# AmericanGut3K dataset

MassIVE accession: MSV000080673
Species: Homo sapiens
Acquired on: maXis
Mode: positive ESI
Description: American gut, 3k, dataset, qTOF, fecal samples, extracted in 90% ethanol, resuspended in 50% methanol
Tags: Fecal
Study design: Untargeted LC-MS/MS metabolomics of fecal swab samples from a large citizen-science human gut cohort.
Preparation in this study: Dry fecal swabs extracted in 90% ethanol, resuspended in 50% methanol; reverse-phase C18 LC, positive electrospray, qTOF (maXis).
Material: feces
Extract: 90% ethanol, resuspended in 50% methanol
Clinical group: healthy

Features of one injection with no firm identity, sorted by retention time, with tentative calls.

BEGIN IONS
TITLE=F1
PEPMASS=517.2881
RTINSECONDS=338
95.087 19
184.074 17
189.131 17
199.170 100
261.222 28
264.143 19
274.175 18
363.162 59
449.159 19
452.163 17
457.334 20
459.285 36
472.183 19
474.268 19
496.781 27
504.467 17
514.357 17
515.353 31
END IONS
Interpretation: No confident match or formula.

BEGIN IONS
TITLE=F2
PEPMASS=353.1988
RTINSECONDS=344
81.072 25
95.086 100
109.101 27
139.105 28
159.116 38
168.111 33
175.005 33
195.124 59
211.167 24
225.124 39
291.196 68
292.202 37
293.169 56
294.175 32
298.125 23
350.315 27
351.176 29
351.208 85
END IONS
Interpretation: Small ions: 109.101 C8H13+, 95.086 C7H11+.

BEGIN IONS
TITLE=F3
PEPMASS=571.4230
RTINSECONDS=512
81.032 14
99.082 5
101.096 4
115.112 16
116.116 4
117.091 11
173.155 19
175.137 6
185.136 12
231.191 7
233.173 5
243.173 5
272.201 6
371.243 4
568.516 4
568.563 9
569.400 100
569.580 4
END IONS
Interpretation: Small ions: 117.091 C6H13O2+, 115.112 C7H15O+.

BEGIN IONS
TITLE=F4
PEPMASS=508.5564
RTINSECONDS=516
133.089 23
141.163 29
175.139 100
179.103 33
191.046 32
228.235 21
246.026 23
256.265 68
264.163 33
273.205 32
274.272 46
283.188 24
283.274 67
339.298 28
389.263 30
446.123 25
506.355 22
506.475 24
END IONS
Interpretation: Small ions: 141.163 C10H21+.

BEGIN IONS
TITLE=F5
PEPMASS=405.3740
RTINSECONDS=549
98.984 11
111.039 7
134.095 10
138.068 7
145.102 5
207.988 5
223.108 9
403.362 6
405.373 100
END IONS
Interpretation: Best ion formula, uncertain: C27H49O2+. A better scan would help confirm this.

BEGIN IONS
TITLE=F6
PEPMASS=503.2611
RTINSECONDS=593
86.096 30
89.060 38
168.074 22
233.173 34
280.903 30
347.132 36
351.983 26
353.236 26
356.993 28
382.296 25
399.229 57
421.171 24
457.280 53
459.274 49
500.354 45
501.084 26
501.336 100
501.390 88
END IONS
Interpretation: Small ions: 89.060 C4H9O2+, 86.096 C5H12N+. Commonly read as 89.060 (polyethylene glycol unit), 86.096 (leucine or isoleucine immonium), though other structures fit.
